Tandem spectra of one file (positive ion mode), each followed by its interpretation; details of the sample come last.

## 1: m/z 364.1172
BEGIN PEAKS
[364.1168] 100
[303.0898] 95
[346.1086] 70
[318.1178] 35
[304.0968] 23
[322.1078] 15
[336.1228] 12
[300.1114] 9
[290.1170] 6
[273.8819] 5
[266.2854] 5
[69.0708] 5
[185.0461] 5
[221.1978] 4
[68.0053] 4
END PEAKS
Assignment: Losses from the precursor: H2O to 346.1086, C2H2O to 322.1078, C2H4O2 to 304.0968. Low-mass fragments fit 69.0708 C5H9+. Formula: undetermined. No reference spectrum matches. It comes off at 12.6 min.

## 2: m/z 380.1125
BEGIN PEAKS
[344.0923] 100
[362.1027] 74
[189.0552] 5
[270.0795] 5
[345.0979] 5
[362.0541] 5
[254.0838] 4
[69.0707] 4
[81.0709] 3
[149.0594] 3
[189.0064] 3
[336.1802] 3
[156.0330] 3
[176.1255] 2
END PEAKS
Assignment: Losses from the precursor: H2O to 362.1027, 2 H2O to 344.0923. Candidate ion formulas, none certain: C13H22N3O8S+ (76% of fragment height). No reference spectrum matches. It comes off at 12.6 min.

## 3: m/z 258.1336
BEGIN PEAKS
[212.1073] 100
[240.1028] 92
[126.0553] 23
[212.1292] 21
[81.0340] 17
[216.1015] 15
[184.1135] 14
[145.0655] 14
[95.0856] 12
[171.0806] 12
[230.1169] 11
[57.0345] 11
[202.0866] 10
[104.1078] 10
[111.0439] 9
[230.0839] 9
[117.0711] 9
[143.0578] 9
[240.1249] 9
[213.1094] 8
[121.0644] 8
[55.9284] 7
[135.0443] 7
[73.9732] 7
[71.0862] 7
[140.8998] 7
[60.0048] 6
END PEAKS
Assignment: Ion formula probably C12H20NO5+. It comes off at 12.6 min.

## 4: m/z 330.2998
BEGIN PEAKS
[330.3034] 100 (C19H40NO3+ (precursor))
[87.0449] 76 (C4H7O2+)
[270.2801] 66 (C17H36NO+ (C2H4O2 lost))
[313.2145] 19
[86.0971] 17 (C5H12N+)
[130.0868] 13 (C6H12NO2+)
[114.0917] 8 (C6H12NO+)
[154.1229] 8 (C9H16NO+)
[284.2595] 8 (C17H34NO2+ (C2H6O lost))
[73.0290] 8 (C3H5O2+)
[81.0705] 7 (C6H9+)
[74.0608] 7 (C3H8NO+)
[172.1338] 6 (C9H18NO2+)
[200.1277] 6
[244.2624] 5
[102.0918] 5 (C5H12NO+)
[202.1071] 5
[228.1230] 4
[123.1173] 4 (C9H15+)
[284.1271] 4
[271.2844] 4
[149.0968] 4 (C10H13O+)
[86.0609] 4 (C4H8NO+)
[57.0707] 4 (C4H9+)
[209.0928] 4
[177.0906] 3
[88.0765] 3 (C4H10NO+)
[85.0655] 3 (C5H9O+)
[181.1328] 3
[69.0707] 3
[302.1759] 3
[70.0655] 3
[93.0714] 3
[302.1366] 3
[69.8771] 3
[95.0857] 2
END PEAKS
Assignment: Ion formula probably C19H40NO3+. This scan alone may not settle the call. (p = 0.88). It comes off at 12.7 min.

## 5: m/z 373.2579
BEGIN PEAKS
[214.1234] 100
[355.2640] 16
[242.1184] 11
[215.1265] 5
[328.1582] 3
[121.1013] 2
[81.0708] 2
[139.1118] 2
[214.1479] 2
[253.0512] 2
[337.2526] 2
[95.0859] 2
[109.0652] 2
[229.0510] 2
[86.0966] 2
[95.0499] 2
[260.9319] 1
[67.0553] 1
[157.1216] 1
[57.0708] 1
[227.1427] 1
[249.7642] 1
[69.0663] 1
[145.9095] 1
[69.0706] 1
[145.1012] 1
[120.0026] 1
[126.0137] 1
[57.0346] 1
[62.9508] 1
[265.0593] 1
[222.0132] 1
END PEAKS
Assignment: Ion formula probably C20H37O6+. This ion alone may not settle the call. Some main peaks are unassigned, so the spectrum may be mixed. It comes off at 12.7 min.

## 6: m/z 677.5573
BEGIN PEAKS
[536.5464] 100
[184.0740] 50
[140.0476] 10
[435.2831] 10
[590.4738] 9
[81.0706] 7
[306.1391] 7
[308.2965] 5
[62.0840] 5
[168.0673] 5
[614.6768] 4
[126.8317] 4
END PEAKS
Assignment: Low-mass fragments fit 81.0706 C6H9+. Candidate ion formulas, none certain: C37H78N2O6P+ (71% of fragment height). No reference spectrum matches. It comes off at 12.7 min.

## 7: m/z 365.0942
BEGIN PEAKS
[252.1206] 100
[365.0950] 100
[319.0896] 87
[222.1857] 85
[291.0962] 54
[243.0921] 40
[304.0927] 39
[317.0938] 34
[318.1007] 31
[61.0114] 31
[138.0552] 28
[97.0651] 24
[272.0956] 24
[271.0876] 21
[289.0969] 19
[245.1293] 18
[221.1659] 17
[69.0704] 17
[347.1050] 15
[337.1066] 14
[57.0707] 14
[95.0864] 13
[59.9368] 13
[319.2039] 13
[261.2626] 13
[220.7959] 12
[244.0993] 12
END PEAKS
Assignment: Losses from the precursor: CH2O2 to 319.0896, C2H2O3 to 291.0962. Low-mass fragments fit 97.0651 C6H9O+, 95.0864 C7H11+, 69.0704 C5H9+, 57.0707 C4H9+. Formula: undetermined. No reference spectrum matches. It comes off at 12.7 min.

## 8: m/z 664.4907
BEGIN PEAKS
[523.4713] 100
[523.5345] 68
[522.5255] 55 (C34H68NO2+)
[95.0862] 46 (C7H11+)
[109.1018] 36 (C8H13+)
[81.0707] 34 (C6H9+)
[71.0863] 27 (C5H11+)
[57.0707] 27 (C4H9+)
[123.1173] 24 (C9H15+)
[97.1018] 22 (C7H13+)
[69.0707] 22 (C5H9+)
[83.0863] 21 (C6H11+)
[85.1018] 20 (C6H13+)
[111.1174] 18 (C8H15+)
[60.0453] 15 (C2H6NO+)
[67.0551] 13 (C5H7+)
[225.2221] 13 (C15H29O+)
[299.2597] 12 (C18H35O3+)
[137.1333] 12 (C10H17+)
[664.4960] 11 (C35H71NO8P+ (precursor))
[282.2798] 11 (C18H36NO+)
[268.2641] 10 (C17H34NO+)
[125.1329] 9 (C9H17+)
[264.2694] 8 (C18H34N+)
[646.6127] 7
[306.1396] 7
[184.0734] 7 (C5H15NO4P+)
[55.0552] 5 (C4H7+)
[420.4418] 5
[300.2940] 4
[207.2115] 4
[300.2571] 4
[423.2311] 4
[129.9472] 3
END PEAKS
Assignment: Composition C35H71NO8P+; not identified further. (p = 0.91). It comes off at 12.7 min.

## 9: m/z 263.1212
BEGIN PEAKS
[215.1189] 100 (C13H15N2O+ (CH4S lost))
[185.0452] 18
[95.0865] 15 (C7H11+)
[81.0705] 9 (C6H9+)
[245.0998] 8
[70.0658] 7 (C4H8N+)
[245.2264] 7
[109.1017] 6 (C8H13+)
[198.9690] 6
[245.1268] 6
[67.0550] 6 (C5H7+)
[216.1227] 5
[204.0654] 5
[121.1018] 5 (C9H13+)
[203.0709] 5
[123.1169] 4 (C9H15+)
[94.0295] 4 (C5H4NO+)
[109.0287] 4
[107.0861] 4 (C8H11+)
[263.1177] 4
[147.1183] 4 (C11H15+)
[135.1174] 4 (C10H15+)
[221.9857] 4
[149.1326] 4 (C11H17+)
[222.1490] 4
[161.1327] 3
[69.0707] 3
[111.0806] 3
[225.0442] 3
[136.0755] 3
[93.0705] 3
[57.0708] 3
[149.0942] 3
[111.0444] 3
[79.0550] 3
[81.0344] 2
END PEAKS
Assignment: Ion formula probably C14H19N2OS+. (p = 0.57). It comes off at 12.7 min.

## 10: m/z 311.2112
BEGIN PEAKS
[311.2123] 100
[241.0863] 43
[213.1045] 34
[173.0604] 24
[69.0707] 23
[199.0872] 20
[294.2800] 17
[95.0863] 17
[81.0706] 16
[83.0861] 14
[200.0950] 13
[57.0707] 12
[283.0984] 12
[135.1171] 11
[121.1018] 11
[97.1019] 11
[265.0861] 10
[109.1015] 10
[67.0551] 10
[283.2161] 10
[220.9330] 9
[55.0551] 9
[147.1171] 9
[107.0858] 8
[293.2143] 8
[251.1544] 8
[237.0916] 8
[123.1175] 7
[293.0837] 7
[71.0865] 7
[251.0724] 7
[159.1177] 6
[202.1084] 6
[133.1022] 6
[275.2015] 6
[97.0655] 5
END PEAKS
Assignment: Low-mass fragments fit 159.1177 C12H15+, 147.1171 C11H15+, 135.1171 C10H15+, 133.1022 C10H13+, 123.1175 C9H15+, 121.1018 C9H13+, 109.1015 C8H13+, 107.0858 C8H11+, 97.1019 C7H13+, 97.0655 C6H9O+, 95.0863 C7H11+, 83.0861 C6H11+, 81.0706 C6H9+, 71.0865 C5H11+, 69.0707 C5H9+, 67.0551 C5H7+, 57.0707 C4H9+, 55.0551 C4H7+. Formula: undetermined. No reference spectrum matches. It comes off at 12.7 min.

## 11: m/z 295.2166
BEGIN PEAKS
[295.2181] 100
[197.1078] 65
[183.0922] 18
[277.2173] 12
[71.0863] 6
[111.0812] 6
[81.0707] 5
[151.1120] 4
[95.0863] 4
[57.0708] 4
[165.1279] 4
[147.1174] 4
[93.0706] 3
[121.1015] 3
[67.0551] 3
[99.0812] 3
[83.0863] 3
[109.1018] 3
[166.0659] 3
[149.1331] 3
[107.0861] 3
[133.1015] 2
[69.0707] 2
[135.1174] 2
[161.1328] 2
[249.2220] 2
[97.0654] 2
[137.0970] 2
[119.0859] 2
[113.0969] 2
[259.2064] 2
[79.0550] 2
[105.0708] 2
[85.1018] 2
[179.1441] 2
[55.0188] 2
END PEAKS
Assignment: Low-mass fragments fit 147.1174 C11H15+, 95.0863 C7H11+, 81.0707 C6H9+, 71.0863 C5H11+, 57.0708 C4H9+. Candidate ion formulas, none certain: C20H27N2+ (76% of fragment height). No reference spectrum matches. It comes off at 12.7 min.

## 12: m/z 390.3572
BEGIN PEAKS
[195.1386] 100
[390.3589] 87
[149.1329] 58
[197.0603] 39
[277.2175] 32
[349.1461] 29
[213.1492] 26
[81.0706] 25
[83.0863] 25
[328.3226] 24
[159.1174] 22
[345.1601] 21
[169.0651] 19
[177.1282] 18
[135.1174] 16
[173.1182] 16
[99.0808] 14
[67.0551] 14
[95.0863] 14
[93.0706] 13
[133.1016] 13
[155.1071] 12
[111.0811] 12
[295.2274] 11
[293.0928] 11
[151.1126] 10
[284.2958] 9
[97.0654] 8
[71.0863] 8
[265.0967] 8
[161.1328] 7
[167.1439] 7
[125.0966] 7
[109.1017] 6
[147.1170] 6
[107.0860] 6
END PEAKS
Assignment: Low-mass fragments fit 173.1182 C9H17O3+, 167.1439 C11H19O+, 161.1328 C12H17+, 159.1174 C12H15+, 155.1071 C9H15O2+, 151.1126 C10H15O+, 149.1329 C11H17+, 147.1170 C11H15+, 135.1174 C10H15+, 133.1016 C10H13+, 125.0966 C8H13O+, 111.0811 C7H11O+, 109.1017 C8H13+, 107.0860 C8H11+, 99.0808 C6H11O+, 97.0654 C6H9O+, 95.0863 C7H11+, 93.0706 C7H9+, 83.0863 C6H11+, 81.0706 C6H9+, 71.0863 C5H11+, 67.0551 C5H7+. Formula: undetermined. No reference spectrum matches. It comes off at 12.7 min.

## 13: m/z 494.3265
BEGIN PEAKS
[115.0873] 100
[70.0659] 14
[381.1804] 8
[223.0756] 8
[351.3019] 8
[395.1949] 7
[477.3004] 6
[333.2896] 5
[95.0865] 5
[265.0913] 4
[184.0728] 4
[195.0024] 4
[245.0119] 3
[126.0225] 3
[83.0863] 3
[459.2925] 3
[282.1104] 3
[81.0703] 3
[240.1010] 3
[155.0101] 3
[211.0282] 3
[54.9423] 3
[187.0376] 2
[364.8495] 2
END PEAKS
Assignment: Low-mass fragments fit 115.0873 C5H11N2O+, 70.0659 C4H8N+. Formula: undetermined. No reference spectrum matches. It comes off at 12.7 min.

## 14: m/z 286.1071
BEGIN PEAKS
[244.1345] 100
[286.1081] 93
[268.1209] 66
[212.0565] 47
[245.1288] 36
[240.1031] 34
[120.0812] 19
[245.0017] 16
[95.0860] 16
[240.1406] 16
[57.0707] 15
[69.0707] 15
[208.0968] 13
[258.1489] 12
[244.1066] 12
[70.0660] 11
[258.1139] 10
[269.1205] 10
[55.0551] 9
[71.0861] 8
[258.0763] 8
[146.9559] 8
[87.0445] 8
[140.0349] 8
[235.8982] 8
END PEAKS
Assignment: Losses from the precursor: CO to 258.1139, CH2O2 to 240.1031. Low-mass fragments fit 140.0349 C6H6NO3+, 120.0812 C8H10N+, 95.0860 C7H11+, 87.0445 C4H7O2+, 71.0861 C5H11+, 70.0660 C4H8N+, 69.0707 C5H9+, 57.0707 C4H9+, 55.0551 C4H7+. Formula: undetermined. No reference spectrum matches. It comes off at 12.8 min.

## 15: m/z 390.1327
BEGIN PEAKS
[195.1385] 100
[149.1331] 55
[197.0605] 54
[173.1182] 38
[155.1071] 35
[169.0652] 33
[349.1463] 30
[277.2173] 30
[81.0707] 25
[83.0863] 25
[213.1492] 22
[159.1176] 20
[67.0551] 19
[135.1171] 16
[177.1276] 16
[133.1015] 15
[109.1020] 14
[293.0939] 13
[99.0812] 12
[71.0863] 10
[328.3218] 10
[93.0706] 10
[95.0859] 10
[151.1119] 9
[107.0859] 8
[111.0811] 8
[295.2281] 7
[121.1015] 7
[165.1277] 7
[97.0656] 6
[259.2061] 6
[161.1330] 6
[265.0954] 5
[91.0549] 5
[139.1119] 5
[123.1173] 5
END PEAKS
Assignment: Candidate ion formulas, none certain: C15H24N3O7S+ (89% of fragment height); C23H20NO5+ (81% of fragment height). Top candidate: [M+H]+ of C15H23N3O7S. Assuming C15H24N3O7S+: peaks explained: 213.1492 C12H21O3+, 195.1385 C12H19O2+, 177.1276 C12H17O+, 173.1182 C9H17O3+, 165.1277 C11H17O+, 161.1330 C12H17+, 159.1176 C12H15+, 155.1071 C9H15O2+, 151.1119 C10H15O+, 149.1331 C11H17+, 139.1119 C9H15O+, 135.1171 C10H15+, 133.1015 C10H13+, 123.1173 C9H15+, 121.1015 C9H13+, 111.0811 C7H11O+, 109.1020 C8H13+, 107.0859 C8H11+, 99.0812 C6H11O+, 97.0656 C6H9O+, 95.0859 C7H11+, 93.0706 C7H9+, 91.0549 C7H7+, 83.0863 C6H11+, 81.0707 C6H9+, 71.0863 C5H11+, 67.0551 C5H7+. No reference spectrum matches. It comes off at 12.8 min.

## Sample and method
Source given for the study: cereal vinegar sediment (food)
Instrument: Q Exactive HF-X
Study design: Untargeted LC-MS/MS profiling of the metabolite composition of cereal vinegar sediment, a precipitate from traditional grain vinegar. Runs are replicate extracts of the same sediment in positive mode; the hepatoprotective mouse study is not part of these runs.
Material: cereal vinegar sediment
Method: positive mode, HSS T3, Q Exactive HF-X
Extract: 80% methanol
Project: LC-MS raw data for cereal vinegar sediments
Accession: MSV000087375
